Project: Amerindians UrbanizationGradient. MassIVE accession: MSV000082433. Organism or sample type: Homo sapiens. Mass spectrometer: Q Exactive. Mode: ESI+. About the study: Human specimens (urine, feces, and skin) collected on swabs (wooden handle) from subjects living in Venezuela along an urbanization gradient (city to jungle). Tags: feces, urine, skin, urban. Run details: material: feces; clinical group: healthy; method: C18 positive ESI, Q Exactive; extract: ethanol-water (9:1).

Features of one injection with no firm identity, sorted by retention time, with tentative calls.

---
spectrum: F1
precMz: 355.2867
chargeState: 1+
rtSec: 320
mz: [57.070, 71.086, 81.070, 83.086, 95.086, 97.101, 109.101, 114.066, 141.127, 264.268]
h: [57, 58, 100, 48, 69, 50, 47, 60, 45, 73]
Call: Tentative composition C21H39O4+.
Fragment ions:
141.127 C9H17O+
109.101 C8H13+
97.101 C7H13+
95.086 C7H11+
83.086 C6H11+
81.070 C6H9+
71.086 C5H11+
57.070 C4H9+

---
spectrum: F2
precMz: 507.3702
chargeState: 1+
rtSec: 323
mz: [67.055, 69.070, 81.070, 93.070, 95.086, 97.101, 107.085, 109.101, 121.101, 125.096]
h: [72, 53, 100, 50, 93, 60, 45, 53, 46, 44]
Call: Fragments with one fitting formula: 109.101 C8H13+, 107.085 C8H11+, 97.101 C7H13+, 95.086 C7H11+, 93.070 C7H9+, 81.070 C6H9+, 69.070 C5H9+, 67.055 C5H7+. Formula: undetermined. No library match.

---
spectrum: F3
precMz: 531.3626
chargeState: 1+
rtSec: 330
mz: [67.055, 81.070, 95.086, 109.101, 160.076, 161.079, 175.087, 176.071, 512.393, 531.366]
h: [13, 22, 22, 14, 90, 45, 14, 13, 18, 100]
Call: Tentative composition C32H51O6+. This scan alone may not settle the call.

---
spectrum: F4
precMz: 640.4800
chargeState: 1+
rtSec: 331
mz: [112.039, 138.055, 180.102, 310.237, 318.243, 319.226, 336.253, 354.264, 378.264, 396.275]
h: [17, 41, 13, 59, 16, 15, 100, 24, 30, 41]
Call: Fragments with one fitting formula: 112.039 C5H6NO2+. Formula: undetermined. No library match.

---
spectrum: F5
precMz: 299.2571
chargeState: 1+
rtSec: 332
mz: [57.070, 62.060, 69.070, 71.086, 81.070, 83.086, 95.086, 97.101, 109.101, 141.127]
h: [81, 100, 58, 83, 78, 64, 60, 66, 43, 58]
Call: C18H35O3+; most likely C18H34O3 as [M+H]+. No structure assigned.
Candidates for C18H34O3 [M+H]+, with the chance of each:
9-Oxooctadecanoic acid, CCCCCCCCCC(=O)CCCCCCCC(=O)O, p=46%
10-Oxooctadecanoic acid, CCCCCCCCC(=O)CCCCCCCCC(=O)O, p=5%
FA 18:1+1O, CCCCCCCCC1OC1CCCCCCCC(=O)O, p=4%
none of these, p=45%
Fragment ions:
141.127 C9H17O+
109.101 C8H13+
97.101 C7H13+
95.086 C7H11+
83.086 C6H11+
81.070 C6H9+
71.086 C5H11+
69.070 C5H9+
57.070 C4H9+

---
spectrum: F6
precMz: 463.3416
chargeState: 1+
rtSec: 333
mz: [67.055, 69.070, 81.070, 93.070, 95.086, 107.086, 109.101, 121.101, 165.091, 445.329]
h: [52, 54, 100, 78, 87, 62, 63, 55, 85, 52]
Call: Ion formula C28H47O5+; adduct and structure open. This scan alone may not settle the call.
Fragment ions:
445.329 C28H45O4+ (loss of H2O)
165.091 C10H13O2+
109.101 C8H13+
107.086 C8H11+
95.086 C7H11+
93.070 C7H9+
81.070 C6H9+
69.070 C5H9+
67.055 C5H7+

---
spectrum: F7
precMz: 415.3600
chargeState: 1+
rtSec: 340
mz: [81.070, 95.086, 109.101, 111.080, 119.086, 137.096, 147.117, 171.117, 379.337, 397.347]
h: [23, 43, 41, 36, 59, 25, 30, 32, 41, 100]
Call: C28H47O2+; most likely C28H46O2 as [M+H]+. No structure assigned. Likely class: Steroids and steroid derivatives.
Fragment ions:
397.347 C28H45O+ (loss of H2O)
379.337 C28H43+ (loss of 2 H2O)
171.117 C13H15+
147.117 C11H15+
137.096 C9H13O+
119.086 C9H11+
111.080 C7H11O+
109.101 C8H13+
95.086 C7H11+
81.070 C6H9+

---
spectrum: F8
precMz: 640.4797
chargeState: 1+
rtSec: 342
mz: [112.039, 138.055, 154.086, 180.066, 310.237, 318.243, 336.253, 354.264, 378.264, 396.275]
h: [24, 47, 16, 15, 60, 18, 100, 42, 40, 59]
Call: Fragments with one fitting formula: 112.039 C5H6NO2+. Tentative formulas, best first: C36H66NO8+ (97% of fragment height). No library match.

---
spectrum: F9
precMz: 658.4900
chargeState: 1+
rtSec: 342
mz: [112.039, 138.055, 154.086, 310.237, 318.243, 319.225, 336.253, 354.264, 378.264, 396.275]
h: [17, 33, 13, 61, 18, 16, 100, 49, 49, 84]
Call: Fragments with one fitting formula: 112.039 C5H6NO2+. Tentative formulas, best first: C36H68NO9+ (100% of fragment height). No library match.

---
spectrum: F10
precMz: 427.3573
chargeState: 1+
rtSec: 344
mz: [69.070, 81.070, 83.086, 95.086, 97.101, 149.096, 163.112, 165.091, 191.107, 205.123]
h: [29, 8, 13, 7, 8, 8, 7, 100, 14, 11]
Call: Tentatively CC(C)=CCCC(C)=CCCC(C)CCCC1(C)CCc2c(C)c(O)c(C)c(C)c2O1 or a related isomer (C29H46O2, [M+H]+). Likely class: Prenol lipids.
Candidates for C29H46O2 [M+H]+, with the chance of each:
CC(C)=CCCC(C)=CCCC(C)CCCC1(C)CCc2c(C)c(O)c(C)c(C)c2O1, p=48%
none of these, p=52%
Fragment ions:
205.123 C13H17O2+
191.107 C12H15O2+
165.091 C10H13O2+
163.112 C11H15O+
149.096 C10H13O+
97.101 C7H13+
95.086 C7H11+
83.086 C6H11+
81.070 C6H9+
69.070 C5H9+

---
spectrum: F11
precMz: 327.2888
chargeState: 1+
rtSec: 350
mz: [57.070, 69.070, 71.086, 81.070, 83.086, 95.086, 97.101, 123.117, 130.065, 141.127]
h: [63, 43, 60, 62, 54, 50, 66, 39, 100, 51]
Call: C20H39O3+; most likely C20H38O3 as [M+H]+. No structure assigned.
Fragment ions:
141.127 C9H17O+
123.117 C9H15+
97.101 C7H13+
95.086 C7H11+
83.086 C6H11+
81.070 C6H9+
71.086 C5H11+
69.070 C5H9+
57.070 C4H9+

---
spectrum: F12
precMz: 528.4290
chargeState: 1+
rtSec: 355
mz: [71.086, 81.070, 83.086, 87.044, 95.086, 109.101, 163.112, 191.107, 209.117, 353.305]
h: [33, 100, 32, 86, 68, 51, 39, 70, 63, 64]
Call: Tentative composition C30H58NO6+.
Fragment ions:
353.305 C22H41O3+
209.117 C12H17O3+
191.107 C12H15O2+
163.112 C11H15O+
109.101 C8H13+
95.086 C7H11+
87.044 C4H7O2+
83.086 C6H11+
81.070 C6H9+
71.086 C5H11+

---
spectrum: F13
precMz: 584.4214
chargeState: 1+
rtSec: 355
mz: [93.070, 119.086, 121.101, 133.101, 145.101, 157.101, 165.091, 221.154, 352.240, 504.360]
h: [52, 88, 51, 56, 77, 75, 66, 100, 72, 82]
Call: Fragments with one fitting formula: 157.101 C12H13+, 145.101 C11H13+, 119.086 C9H11+, 93.070 C7H9+. Formula: undetermined. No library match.

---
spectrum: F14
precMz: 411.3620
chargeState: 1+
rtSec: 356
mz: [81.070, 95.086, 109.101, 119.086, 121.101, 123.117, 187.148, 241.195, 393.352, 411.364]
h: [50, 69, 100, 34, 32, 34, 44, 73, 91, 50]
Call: Ion formula C29H47O+; adduct and structure open. This scan alone may not settle the call.
Fragment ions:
411.364 C29H47O+ (precursor)
393.352 C29H45+ (loss of H2O)
241.195 C18H25+
187.148 C14H19+
123.117 C9H15+
119.086 C9H11+
109.101 C8H13+
95.086 C7H11+
81.070 C6H9+

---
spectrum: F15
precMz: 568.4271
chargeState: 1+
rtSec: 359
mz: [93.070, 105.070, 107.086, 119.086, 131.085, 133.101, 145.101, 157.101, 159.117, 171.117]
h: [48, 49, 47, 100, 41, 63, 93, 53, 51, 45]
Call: Fragments with one fitting formula: 171.117 C13H15+, 159.117 C12H15+, 157.101 C12H13+, 145.101 C11H13+, 131.085 C10H11+, 119.086 C9H11+, 107.086 C8H11+, 105.070 C8H9+, 93.070 C7H9+. Formula: undetermined. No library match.

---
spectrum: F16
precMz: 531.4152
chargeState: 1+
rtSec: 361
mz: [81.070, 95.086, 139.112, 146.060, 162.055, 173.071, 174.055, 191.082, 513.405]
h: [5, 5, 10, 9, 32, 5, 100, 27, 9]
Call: C32H55N2O4+; most likely C32H54N2O4 as [M+H]+. No structure assigned.
Candidates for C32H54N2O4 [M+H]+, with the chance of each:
CCCCCCCCCCCCCCCCCCCCCC(=O)NCCC1(O)C(=O)Nc2ccc(O)cc21 (in silico), p=14%
none of these, p=86%
Fragment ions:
513.405 C32H53N2O3+ (loss of H2O)
191.082 C10H11N2O2+
174.055 C10H8NO2+
173.071 C10H9N2O+
162.055 C9H8NO2+
146.060 C9H8NO+
139.112 C9H15O+
95.086 C7H11+
81.070 C6H9+

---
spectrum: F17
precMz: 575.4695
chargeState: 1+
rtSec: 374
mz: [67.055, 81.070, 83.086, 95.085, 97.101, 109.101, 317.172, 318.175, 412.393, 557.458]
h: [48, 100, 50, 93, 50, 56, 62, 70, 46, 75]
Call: Tentative composition C36H63O5+. This scan alone may not settle the call.
Fragment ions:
557.458 C36H61O4+ (loss of H2O)
109.101 C8H13+
97.101 C7H13+
95.085 C7H11+
83.086 C6H11+
81.070 C6H9+
67.055 C5H7+

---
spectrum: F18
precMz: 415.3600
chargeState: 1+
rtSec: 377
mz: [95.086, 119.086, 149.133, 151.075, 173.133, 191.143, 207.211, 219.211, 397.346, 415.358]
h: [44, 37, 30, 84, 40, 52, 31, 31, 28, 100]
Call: Tentative composition C28H47O2+.
Fragment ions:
415.358 C28H47O2+ (precursor)
397.346 C28H45O+ (loss of H2O)
219.211 C16H27+
207.211 C15H27+
191.143 C13H19O+
173.133 C13H17+
151.075 C9H11O2+
149.133 C11H17+
119.086 C9H11+
95.086 C7H11+

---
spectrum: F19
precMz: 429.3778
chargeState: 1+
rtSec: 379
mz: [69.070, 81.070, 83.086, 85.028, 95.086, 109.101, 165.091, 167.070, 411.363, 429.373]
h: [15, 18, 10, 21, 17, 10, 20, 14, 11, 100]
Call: Fragments with one fitting formula: 109.101 C8H13+, 95.086 C7H11+, 85.028 C4H5O2+, 83.086 C6H11+, 81.070 C6H9+, 69.070 C5H9+. Formula: undetermined. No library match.

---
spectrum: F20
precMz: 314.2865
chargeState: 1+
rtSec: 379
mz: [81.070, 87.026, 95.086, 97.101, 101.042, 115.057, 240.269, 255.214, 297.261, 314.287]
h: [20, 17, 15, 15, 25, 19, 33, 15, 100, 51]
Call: Mass differences fit NH3 to 297.261, C3H9N to 255.214. Tentative formulas, best first: C19H40NS+ (97% of fragment height). The first would be C19H39NS as [M+H]+. If C19H40NS+: peaks explained: 297.261 C19H37S+, 255.214 C16H31S+, 240.269 C16H34N+, 115.057 C6H11S+, 101.042 C5H9S+, 97.101 C7H13+, 95.086 C7H11+, 87.026 C4H7S+, 81.070 C6H9+. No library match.

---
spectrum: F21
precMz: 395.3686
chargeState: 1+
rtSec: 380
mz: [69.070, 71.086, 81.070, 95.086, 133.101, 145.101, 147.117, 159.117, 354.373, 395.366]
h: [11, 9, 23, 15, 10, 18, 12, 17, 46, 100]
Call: Fragments with one fitting formula: 159.117 C12H15+, 147.117 C11H15+, 145.101 C11H13+, 95.086 C7H11+, 81.070 C6H9+, 71.086 C5H11+, 69.070 C5H9+. Formula: undetermined. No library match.

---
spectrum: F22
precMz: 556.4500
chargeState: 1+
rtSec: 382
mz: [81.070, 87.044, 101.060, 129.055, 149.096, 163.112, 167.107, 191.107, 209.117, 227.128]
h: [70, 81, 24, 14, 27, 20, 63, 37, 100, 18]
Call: Fragments with one fitting formula: 87.044 C4H7O2+, 81.070 C6H9+. Formula: undetermined. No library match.

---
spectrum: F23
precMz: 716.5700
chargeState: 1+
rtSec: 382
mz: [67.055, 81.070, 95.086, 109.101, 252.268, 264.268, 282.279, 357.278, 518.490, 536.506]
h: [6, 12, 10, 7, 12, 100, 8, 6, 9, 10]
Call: Likely the lipid HexCer 34:1;O3 (C40H77NO9, [M+H]+).
Fragment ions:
536.506 C34H66NO3+
518.490 C34H64NO2+
357.278 C24H37O2+
282.279 C18H36NO+
264.268 C18H34N+
252.268 C17H34N+
109.101 C8H13+
95.086 C7H11+
81.070 C6H9+
67.055 C5H7+

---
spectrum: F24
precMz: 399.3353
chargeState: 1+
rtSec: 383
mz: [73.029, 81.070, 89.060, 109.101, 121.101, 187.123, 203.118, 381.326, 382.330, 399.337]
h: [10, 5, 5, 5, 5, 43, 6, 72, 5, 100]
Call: Tentative composition C26H43N2O+.
Fragment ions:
399.337 C26H43N2O+ (precursor)
381.326 C26H41N2+ (loss of H2O)
203.118 C12H15N2O+
187.123 C12H15N2+
109.101 C8H13+
81.070 C6H9+

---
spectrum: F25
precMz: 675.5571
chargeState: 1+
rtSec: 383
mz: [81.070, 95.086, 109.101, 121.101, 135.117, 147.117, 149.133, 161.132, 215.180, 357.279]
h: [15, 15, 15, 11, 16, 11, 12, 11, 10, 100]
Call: C42H75O6+; most likely C42H74O6 as [M+H]+. No structure assigned. This scan alone may not settle the call.
Candidates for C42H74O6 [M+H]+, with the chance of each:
CCCCCCC(O)CCCCCCCCCCC(=O)OC1CCC2(C)C(CCC3C2CC(O)C2(C)C(C(C)CCC(=O)O)CCC32)C1 (in silico), p=7%
CCCCCCC(O)CCCCCCCCCCC(=O)OC1CCC2(C)C(C1)CC(O)C1C2CCC2(C)C(C(C)CCC(=O)O)CCC12 (in silico), p=5%
none of these, p=88%
Fragment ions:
357.279 C24H37O2+
215.180 C16H23+
161.132 C12H17+
149.133 C11H17+
147.117 C11H15+
109.101 C8H13+
95.086 C7H11+
81.070 C6H9+

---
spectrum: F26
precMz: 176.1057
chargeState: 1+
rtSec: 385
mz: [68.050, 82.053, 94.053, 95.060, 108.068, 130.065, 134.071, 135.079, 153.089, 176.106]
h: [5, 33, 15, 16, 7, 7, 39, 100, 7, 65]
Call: Fragments with one fitting formula: 130.065 C9H8N+, 68.050 C4H6N+. Formula: undetermined. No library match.

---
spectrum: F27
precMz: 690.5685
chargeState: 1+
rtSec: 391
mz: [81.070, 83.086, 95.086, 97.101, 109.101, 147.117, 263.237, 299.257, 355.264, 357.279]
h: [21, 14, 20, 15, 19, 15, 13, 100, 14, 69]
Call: C42H76NO6+; most likely C42H72O6 as [M+NH4]+. No structure assigned.
Fragment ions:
357.279 C24H37O2+
355.264 C24H35O2+
299.257 C18H35O3+
263.237 C18H31O+
147.117 C11H15+
109.101 C8H13+
97.101 C7H13+
95.086 C7H11+
83.086 C6H11+
81.070 C6H9+

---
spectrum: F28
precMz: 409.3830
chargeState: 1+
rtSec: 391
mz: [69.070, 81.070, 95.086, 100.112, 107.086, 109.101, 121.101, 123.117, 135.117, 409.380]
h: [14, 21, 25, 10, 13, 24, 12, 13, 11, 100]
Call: Fragments with one fitting formula: 123.117 C9H15+, 109.101 C8H13+, 107.086 C8H11+, 100.112 C6H14N+, 95.086 C7H11+, 81.070 C6H9+, 69.070 C5H9+. Formula: undetermined. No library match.

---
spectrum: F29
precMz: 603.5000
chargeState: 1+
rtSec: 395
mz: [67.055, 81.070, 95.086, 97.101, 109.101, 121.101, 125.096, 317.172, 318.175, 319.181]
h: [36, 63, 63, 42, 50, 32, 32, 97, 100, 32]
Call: Tentative composition C38H67O5+.
Fragment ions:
125.096 C8H13O+
109.101 C8H13+
97.101 C7H13+
95.086 C7H11+
81.070 C6H9+
67.055 C5H7+

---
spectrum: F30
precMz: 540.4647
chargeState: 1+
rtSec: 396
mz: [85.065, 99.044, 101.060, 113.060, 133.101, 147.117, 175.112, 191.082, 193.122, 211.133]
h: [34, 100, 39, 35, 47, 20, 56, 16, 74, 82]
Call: Tentative composition C32H62NO5+.
Fragment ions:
211.133 C12H19O3+
193.122 C12H17O2+
175.112 C12H15O+
147.117 C11H15+
113.060 C6H9O2+
101.060 C5H9O2+
99.044 C5H7O2+
85.065 C5H9O+

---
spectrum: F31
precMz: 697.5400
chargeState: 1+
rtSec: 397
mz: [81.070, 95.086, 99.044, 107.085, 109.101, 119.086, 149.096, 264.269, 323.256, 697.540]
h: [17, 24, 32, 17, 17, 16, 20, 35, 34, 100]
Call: Fragments with one fitting formula: 119.086 C9H11+, 109.101 C8H13+, 107.085 C8H11+, 95.086 C7H11+, 81.070 C6H9+. Formula: undetermined. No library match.

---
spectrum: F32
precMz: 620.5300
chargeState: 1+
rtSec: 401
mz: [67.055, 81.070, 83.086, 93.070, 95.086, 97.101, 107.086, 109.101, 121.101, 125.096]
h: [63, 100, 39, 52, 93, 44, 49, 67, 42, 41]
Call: Tentative composition C38H70NO5+.
Fragment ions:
125.096 C8H13O+
109.101 C8H13+
107.086 C8H11+
97.101 C7H13+
95.086 C7H11+
93.070 C7H9+
83.086 C6H11+
81.070 C6H9+
67.055 C5H7+

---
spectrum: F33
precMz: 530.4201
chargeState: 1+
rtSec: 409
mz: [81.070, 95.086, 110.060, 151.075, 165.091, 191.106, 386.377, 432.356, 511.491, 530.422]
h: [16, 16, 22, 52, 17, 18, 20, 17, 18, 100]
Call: Tentative composition C31H57NNaO4+. This ion alone may not settle the call.
Fragment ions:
530.422 C31H57NNaO4+ (precursor)
191.106 C12H15O2+
165.091 C10H13O2+
151.075 C9H11O2+
110.060 C6H8NO+
95.086 C7H11+
81.070 C6H9+

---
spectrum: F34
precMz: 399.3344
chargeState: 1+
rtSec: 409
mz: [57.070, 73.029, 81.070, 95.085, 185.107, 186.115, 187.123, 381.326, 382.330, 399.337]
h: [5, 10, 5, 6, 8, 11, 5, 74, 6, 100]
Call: Tentative composition C26H43N2O+.
Fragment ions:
399.337 C26H43N2O+ (precursor)
381.326 C26H41N2+ (loss of H2O)
187.123 C12H15N2+
186.115 C12H14N2+•
185.107 C12H13N2+
95.085 C7H11+
81.070 C6H9+
57.070 C4H9+
